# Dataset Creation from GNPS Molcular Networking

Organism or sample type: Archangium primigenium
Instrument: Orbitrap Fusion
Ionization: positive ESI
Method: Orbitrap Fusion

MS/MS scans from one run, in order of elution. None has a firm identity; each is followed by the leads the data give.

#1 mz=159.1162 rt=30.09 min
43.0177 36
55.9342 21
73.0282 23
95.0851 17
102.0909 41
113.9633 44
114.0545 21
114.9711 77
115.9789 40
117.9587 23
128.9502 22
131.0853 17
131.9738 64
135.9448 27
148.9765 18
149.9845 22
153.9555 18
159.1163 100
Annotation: Best ion formula, uncertain: C12H15+. Another ion of the same compound would help confirm this. Some main peaks are unassigned, so the spectrum may be mixed.

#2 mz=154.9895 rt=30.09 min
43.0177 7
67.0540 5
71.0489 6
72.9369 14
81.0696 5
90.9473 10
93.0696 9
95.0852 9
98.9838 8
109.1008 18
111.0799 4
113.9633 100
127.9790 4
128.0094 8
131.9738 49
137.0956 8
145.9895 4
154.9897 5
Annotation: Reads as iron adduct ion (FeC4H7N2O+).

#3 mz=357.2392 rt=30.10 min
57.0698 86 C4H9+
59.0490 95 C3H7O+
69.0697 68 C5H9+
71.0853 50 C5H11+
73.0282 89 C3H5O2+
74.0963 76
81.0696 64 C6H9+
87.0439 61 C4H7O2+
95.0851 100 C7H11+
107.0851 62 C8H11+
109.0648 54 C7H9O+
121.1011 57 C9H13+
123.1165 82 C9H15+
215.1794 52
222.0336 55
249.1848 52
275.1985 55
310.8975 75
Annotation: Tentatively Triethylene Glycol Monododecyl Ether, CCCCCCCCCCCCOCCOCCOCCO or a related isomer (C18H38O4, [M+K]+). Class: Organooxygen compounds. Another ion of the same compound would help confirm this.

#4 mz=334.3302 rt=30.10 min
57.0697 48 C4H9+
59.0490 13 C3H7O+
69.0697 3
71.0853 43 C5H11+
73.0282 9 C3H5O2+
73.0646 3
83.0852 4
85.1009 41 C6H13+
87.0437 19 C4H7O2+
89.0594 100
99.1164 4
107.0699 7 C4H11O3+
133.0855 32
151.0960 12
177.1116 4
195.1221 8
227.2000 43
228.2032 19
Annotation: C19H44NO3+; most likely C19H40O3 as [M+NH4]+. No structure assigned.
Ranked candidates for C19H40O3 [M+NH4]+: 2-(2-pentadecoxyethoxy)ethanol, CCCCCCCCCCCCCCCOCCOCCO: 0.46; none of these: 0.54

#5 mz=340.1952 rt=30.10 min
57.0698 12 C4H9+
59.0490 55 C3H7O+
69.0697 18 C5H9+
71.0854 12 C5H11+
73.0281 100 C3H5O2+
74.0963 15
81.0695 16 C6H9+
83.0854 13 C6H11+
87.0438 82 C4H7O2+
89.0595 17 C4H9O2+
95.0851 16 C7H11+
101.0594 53 C5H9O2+
103.0751 12 C5H11O2+
107.0852 13 C8H11+
109.1010 10 C8H13+
117.0904 16 C6H13O2+
171.1375 11 C10H19O2+
172.1413 15
Annotation: C14H30NO8+; most likely C14H26O8 as [M+NH4]+. No structure assigned.

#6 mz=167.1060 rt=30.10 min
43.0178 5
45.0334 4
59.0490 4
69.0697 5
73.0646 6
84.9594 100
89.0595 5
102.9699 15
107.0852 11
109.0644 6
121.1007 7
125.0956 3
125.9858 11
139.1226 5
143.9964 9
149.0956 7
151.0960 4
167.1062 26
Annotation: C10H15O2+; most likely C10H14O2 as [M+H]+. No structure assigned. Some main peaks are unassigned, so the spectrum may be mixed.

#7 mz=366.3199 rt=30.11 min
57.0333 11 C3H5O+
57.0697 46 C4H9+
59.0490 53 C3H7O+
71.0853 37 C5H11+
73.0283 10 C3H5O2+
74.0961 14
85.1008 25 C6H13+
87.0438 44 C4H7O2+
89.0593 100
90.0627 10
101.0593 63 C5H9O2+
133.0854 60
151.0963 19 C6H15O4+
171.1373 54 C10H19O2+
177.1119 14
195.1218 50 C8H19O5+
199.1687 59 C12H23O2+
349.2932 13 C19H41O5+
Annotation: Tentatively 2-[2-[2-(2-undecoxyethoxy)ethoxy]ethoxy]ethanol, CCCCCCCCCCCOCCOCCOCCOCCO or a related isomer (C19H40O5, [M+NH4]+).
Ranked candidates for C19H40O5 [M+NH4]+: 2-[2-[2-(2-undecoxyethoxy)ethoxy]ethoxy]ethanol, CCCCCCCCCCCOCCOCCOCCOCCO: 0.14; none of these: 0.86

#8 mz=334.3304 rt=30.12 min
57.0697 42 C4H9+
59.0490 11 C3H7O+
69.0696 3
71.0853 43 C5H11+
73.0282 7 C3H5O2+
73.0645 4
83.0852 4
85.1009 39 C6H13+
87.0437 17 C4H7O2+
89.0594 100
99.1164 3
107.0698 7 C4H11O3+
133.0855 29
151.0960 12
177.1114 3
195.1220 8
227.2000 41
228.2032 20
Annotation: C19H44NO3+; most likely C19H40O3 as [M+NH4]+. No structure assigned.
Ranked candidates for C19H40O3 [M+NH4]+: 2-(2-pentadecoxyethoxy)ethanol, CCCCCCCCCCCCCCCOCCOCCO: 0.46; none of these: 0.54

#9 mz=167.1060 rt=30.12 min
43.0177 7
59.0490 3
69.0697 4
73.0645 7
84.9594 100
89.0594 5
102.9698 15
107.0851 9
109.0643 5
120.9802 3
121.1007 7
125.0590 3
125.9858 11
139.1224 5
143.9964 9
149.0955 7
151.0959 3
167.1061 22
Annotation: C10H15O2+; most likely C10H14O2 as [M+H]+. No structure assigned. Some main peaks are unassigned, so the spectrum may be mixed.

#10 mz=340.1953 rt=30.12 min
57.0697 20 C4H9+
59.0489 73 C3H7O+
71.0852 17 C5H11+
73.0281 100 C3H5O2+
74.0961 18
87.0436 87 C4H7O2+
89.0594 23 C4H9O2+
93.0693 10 C7H9+
95.0853 15 C7H11+
101.0591 53 C5H9O2+
102.0628 17
109.1009 15 C8H13+
117.0907 21 C6H13O2+
121.1005 15 C9H13+
123.1167 12 C9H15+
133.0855 15 C6H13O3+
171.1375 18 C10H19O2+
172.1405 15
Annotation: C14H30NO8+; most likely C14H26O8 as [M+NH4]+. No structure assigned.

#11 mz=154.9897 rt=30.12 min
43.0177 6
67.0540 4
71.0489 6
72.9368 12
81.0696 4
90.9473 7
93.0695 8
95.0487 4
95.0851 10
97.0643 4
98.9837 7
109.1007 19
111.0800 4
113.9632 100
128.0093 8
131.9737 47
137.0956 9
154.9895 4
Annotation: Reads as iron adduct ion (FeC4H7N2O+).

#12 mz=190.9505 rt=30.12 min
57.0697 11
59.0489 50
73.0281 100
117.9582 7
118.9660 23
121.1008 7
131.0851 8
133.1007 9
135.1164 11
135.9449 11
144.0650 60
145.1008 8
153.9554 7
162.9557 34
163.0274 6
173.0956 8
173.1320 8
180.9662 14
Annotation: Precursor loses CO to 162.9557. No formula scored well. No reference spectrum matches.

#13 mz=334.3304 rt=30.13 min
57.0697 45 C4H9+
59.0489 11 C3H7O+
69.0696 3
71.0853 47 C5H11+
73.0282 9 C3H5O2+
73.0645 3
83.0851 4
85.1008 38 C6H13+
87.0437 16 C4H7O2+
89.0593 100
99.1164 3
107.0699 8 C4H11O3+
133.0854 29
151.0961 10
177.1115 4
195.1220 10
227.1998 44
228.2032 19
Annotation: C19H44NO3+; most likely C19H40O3 as [M+NH4]+. No structure assigned.
Ranked candidates for C19H40O3 [M+NH4]+: 2-(2-pentadecoxyethoxy)ethanol, CCCCCCCCCCCCCCCOCCOCCO: 0.46; none of these: 0.54

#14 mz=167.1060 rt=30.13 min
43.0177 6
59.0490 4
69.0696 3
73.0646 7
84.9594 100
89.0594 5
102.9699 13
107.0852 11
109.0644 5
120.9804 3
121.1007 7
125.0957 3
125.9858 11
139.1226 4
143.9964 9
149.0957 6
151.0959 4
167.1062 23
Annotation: C10H15O2+; most likely C10H14O2 as [M+H]+. No structure assigned. Some main peaks are unassigned, so the spectrum may be mixed.

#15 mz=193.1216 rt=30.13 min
46.0650 37
57.0333 9 C3H5O+
57.0697 20 C4H9+
59.0490 100 C3H7O+
73.0282 10 C3H5O2+
81.0697 8 C6H9+
87.0438 10 C4H7O2+
107.0851 11 C8H11+
109.1006 9 C8H13+
119.0851 11 C9H11+
133.1008 20 C10H13+
135.0800 8 C9H11O+
135.1163 20 C10H15+
147.1166 14 C11H15+
167.0550 10
175.1112 15 C12H15O+
175.1475 19
193.1218 70 C12H17O2+ (precursor)
Annotation: C12H17O2+; most likely C12H16O2 as [M+H]+. No structure assigned.

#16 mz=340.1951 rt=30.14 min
57.0697 28 C4H9+
59.0490 69 C3H7O+
69.0696 16 C5H9+
73.0281 93 C3H5O2+
74.0961 16
81.0696 17 C6H9+
87.0438 100 C4H7O2+
89.0595 15 C4H9O2+
101.0593 49 C5H9O2+
103.0751 13 C5H11O2+
109.1007 13 C8H13+
117.0907 13 C6H13O2+
121.1011 10 C9H13+
133.0850 11 C6H13O3+
135.1163 13 C10H15+
171.1374 13 C10H19O2+
296.9742 9
300.1259 10
Annotation: C14H30NO8+; most likely C14H26O8 as [M+NH4]+. No structure assigned.

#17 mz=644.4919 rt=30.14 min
73.0281 28 C3H5O2+
80.0541 7
85.0643 8 C5H9O+
87.0437 31 C4H7O2+
87.0617 9
89.0593 100 C4H9O2+
101.0592 13 C5H9O2+
102.0670 14
103.0748 13 C5H11O2+
109.0749 7
115.0749 7 C6H11O2+
117.0905 44 C6H13O2+
118.0936 12
129.0905 10 C7H13O2+
133.0854 62 C6H13O3+
147.1015 8 C7H15O3+
175.1321 12 C9H19O3+
177.1114 17 C8H17O4+
Annotation: Tentatively CCCCCCCCCCCCOCCOCCOCCOCCOCCOCCOCCOCCOCCOCCO or a related isomer (C32H66O11, [M+NH4]+).
Ranked candidates for C32H66O11 [M+NH4]+: CCCCCCCCCCCCOCCOCCOCCOCCOCCOCCOCCOCCOCCOCCO: 0.51; none of these: 0.49

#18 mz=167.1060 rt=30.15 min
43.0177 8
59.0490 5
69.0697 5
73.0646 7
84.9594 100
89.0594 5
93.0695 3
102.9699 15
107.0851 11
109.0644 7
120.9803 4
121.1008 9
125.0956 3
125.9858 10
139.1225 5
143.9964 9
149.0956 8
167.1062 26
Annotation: C10H15O2+; most likely C10H14O2 as [M+H]+. No structure assigned. Some main peaks are unassigned, so the spectrum may be mixed.

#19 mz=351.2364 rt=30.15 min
57.0697 26 C4H9+
59.0489 12 C3H7O+
69.0697 3
71.0852 26 C5H11+
73.0282 3
85.1009 21 C6H13+
87.0437 38 C4H7O2+
89.0593 57 C4H9O2+
99.1165 4
101.0592 76 C5H9O2+
107.0698 3
115.0749 4 C6H11O2+
133.0854 20 C6H13O3+
151.0959 31 C6H15O4+
195.1219 11 C8H19O5+
227.1998 100 C14H27O2+
228.2032 23
335.2787 5
Annotation: C17H35O7+; most likely C17H34O7 as [M+H]+. No structure assigned.

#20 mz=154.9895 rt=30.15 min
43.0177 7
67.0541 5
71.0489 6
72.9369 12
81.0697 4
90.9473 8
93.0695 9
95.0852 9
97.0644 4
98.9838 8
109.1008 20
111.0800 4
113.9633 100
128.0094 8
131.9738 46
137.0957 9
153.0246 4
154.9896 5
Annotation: Reads as iron adduct ion (FeC4H7N2O+).

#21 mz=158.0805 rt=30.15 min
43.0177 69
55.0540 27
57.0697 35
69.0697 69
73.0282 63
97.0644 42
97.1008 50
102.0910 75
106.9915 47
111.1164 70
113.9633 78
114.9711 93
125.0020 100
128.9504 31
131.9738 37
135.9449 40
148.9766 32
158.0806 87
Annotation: Best ion formula, uncertain: C7H12NO3+. The call may need more than this one scan.

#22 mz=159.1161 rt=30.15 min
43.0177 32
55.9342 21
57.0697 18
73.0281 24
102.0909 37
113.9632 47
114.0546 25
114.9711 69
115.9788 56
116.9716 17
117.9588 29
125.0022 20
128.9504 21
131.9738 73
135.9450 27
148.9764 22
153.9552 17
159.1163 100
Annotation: Best ion formula, uncertain: C12H15+. Another ion of the same compound would help confirm this.

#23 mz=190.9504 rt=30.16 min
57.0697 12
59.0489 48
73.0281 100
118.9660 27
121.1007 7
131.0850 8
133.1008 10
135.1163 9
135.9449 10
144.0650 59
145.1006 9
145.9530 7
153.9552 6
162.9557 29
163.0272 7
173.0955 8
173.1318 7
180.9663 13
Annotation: Precursor loses CO to 162.9557. No formula scored well. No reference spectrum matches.

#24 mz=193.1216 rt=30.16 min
46.0650 34
57.0697 22 C4H9+
59.0489 100 C3H7O+
69.0696 9 C5H9+
73.0282 8 C3H5O2+
87.0438 9 C4H7O2+
93.0695 10 C7H9+
95.0852 11 C7H11+
107.0852 9 C8H11+
109.1006 8 C8H13+
119.0850 9 C9H11+
133.1006 20 C10H13+
135.1163 23 C10H15+
137.0593 10 C8H9O2+
147.1162 14 C11H15+
175.1112 11 C12H15O+
175.1476 18
193.1216 73 C12H17O2+ (precursor)
Annotation: C12H17O2+; most likely C12H16O2 as [M+H]+. No structure assigned.

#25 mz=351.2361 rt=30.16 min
57.0697 25 C4H9+
59.0489 12 C3H7O+
71.0853 28 C5H11+
73.0282 3
85.1008 23 C6H13+
87.0437 41 C4H7O2+
89.0593 58 C4H9O2+
101.0593 87 C5H9O2+
102.0628 3
107.0699 4 C4H11O3+
115.0751 5 C6H11O2+
133.0855 24 C6H13O3+
151.0960 36 C6H15O4+
177.1116 4
195.1223 9 C8H19O5+
227.1999 100 C14H27O2+
228.2032 22
335.2784 3
Annotation: C17H35O7+; most likely C17H34O7 as [M+H]+. No structure assigned.
